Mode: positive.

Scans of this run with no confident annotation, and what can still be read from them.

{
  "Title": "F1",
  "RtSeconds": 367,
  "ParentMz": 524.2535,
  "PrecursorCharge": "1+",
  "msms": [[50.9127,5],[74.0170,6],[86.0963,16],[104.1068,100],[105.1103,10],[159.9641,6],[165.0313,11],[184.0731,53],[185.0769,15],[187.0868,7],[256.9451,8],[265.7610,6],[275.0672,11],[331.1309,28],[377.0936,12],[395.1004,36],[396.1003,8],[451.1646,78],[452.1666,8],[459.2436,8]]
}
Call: By mass alone: 104.1068 C5H14NO+, 86.0963 C5H12N+. Commonly read as 104.1068 (choline), though other structures fit. Formula: undetermined. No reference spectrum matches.

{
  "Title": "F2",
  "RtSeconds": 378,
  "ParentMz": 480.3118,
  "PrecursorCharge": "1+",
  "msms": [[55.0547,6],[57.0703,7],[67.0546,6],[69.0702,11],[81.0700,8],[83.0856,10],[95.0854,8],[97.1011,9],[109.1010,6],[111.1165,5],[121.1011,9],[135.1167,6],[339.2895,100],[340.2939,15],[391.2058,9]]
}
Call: By mass alone: 135.1167 C10H15+, 121.1011 C9H13+, 111.1165 C8H15+, 109.1010 C8H13+, 97.1011 C7H13+, 95.0854 C7H11+, 83.0856 C6H11+, 81.0700 C6H9+, 69.0702 C5H9+, 67.0546 C5H7+, 57.0703 C4H9+, 55.0547 C4H7+. Tentative formulas, best first: C30H42NO4+ 0.16. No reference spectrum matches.

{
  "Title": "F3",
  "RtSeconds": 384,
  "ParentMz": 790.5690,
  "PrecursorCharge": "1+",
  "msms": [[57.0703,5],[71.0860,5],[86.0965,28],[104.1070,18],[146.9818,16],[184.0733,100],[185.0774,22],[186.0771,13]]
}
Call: Best ion formula, uncertain: C44H82NNaO7P+. Class: Glycerophospholipids.
Peaks:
146.9818: C2H5NaO4P+
104.1070: C5H14NO+
86.0965: C5H12N+
71.0860: C5H11+
57.0703: C4H9+

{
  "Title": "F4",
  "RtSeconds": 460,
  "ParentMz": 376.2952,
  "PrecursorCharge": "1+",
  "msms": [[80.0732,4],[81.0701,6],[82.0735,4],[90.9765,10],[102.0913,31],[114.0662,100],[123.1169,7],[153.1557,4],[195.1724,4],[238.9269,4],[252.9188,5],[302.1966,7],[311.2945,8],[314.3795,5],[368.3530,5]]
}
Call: By mass alone: 123.1169 C9H15+, 114.0662 C4H8N3O+, 102.0913 C5H12NO+, 81.0701 C6H9+. Tentative formulas, best first: C22H38N3O2+ 0.35. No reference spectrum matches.

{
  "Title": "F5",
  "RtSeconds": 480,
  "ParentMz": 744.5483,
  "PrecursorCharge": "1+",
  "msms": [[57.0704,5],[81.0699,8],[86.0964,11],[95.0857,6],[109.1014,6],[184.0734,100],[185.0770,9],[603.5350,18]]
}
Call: By mass alone: 109.1014 C8H13+, 95.0857 C7H11+, 86.0964 C5H12N+, 81.0699 C6H9+, 57.0704 C4H9+. Formula: undetermined. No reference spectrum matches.
